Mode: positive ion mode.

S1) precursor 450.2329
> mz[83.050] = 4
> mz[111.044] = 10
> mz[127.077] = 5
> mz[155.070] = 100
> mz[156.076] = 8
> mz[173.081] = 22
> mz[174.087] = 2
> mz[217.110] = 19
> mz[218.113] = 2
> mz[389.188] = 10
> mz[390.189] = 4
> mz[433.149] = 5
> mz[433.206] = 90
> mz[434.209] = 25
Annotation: Likely 1,4,7,14,17,20-hexaoxacyclohexacosane-8,13,21,26-tetrone, O=C1CCCCC(=O)OCCOCCOC(=O)CCCCC(=O)OCCOCCO1 (C20H32O10, [M+NH4]+). Class: Carboxylic acids and derivatives. Confidence 0.74. RT = 1.3 min.
Chance of each structure for C20H32O10 [M+NH4]+: 1,4,7,14,17,20-hexaoxacyclohexacosane-8,13,21,26-tetrone, O=C1CCCCC(=O)OCCOCCOC(=O)CCCCC(=O)OCCOCCO1 0.74; none of these 0.26
Peaks: 433.206 C20H33O10+ (loss of NH3); 127.077 C7H11O2+; 111.044 C6H7O2+; 83.050 C5H7O+

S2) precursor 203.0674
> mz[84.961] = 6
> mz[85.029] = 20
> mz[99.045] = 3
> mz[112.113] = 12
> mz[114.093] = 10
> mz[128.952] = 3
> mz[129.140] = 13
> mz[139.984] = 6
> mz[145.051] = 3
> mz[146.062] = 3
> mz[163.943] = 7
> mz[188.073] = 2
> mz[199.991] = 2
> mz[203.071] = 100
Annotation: Formula: undetermined. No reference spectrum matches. RT = 1.3 min

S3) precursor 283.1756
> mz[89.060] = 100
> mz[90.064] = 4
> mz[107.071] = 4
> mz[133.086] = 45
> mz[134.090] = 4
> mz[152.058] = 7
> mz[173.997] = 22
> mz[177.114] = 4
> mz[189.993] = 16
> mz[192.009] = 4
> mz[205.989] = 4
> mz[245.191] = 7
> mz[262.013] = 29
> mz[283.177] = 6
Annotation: [M+H]+ of C12H26O7; a weak lead is Hexaethylene glycol, OCCOCCOCCOCCOCCOCCO or something close to it. Confidence 0.59. RT = 1.3 min.
Chance of each structure for C12H26O7 [M+H]+: Hexaethylene glycol, OCCOCCOCCOCCOCCOCCO 0.40; none of these 0.60
Peaks: 283.177 C12H27O7+ precursor; 133.086 C6H13O3+ (loss of C6H14O4); 89.060 C4H9O2+ (loss of C8H18O5)

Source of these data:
Species: Homo sapiens
Instrument: Q Exactive
Study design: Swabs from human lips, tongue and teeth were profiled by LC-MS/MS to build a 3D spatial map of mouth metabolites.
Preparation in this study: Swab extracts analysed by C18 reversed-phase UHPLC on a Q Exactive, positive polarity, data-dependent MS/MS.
Material: mouth swab
Method: C18 RP-UHPLC, Q Exactive, positive mode
Title: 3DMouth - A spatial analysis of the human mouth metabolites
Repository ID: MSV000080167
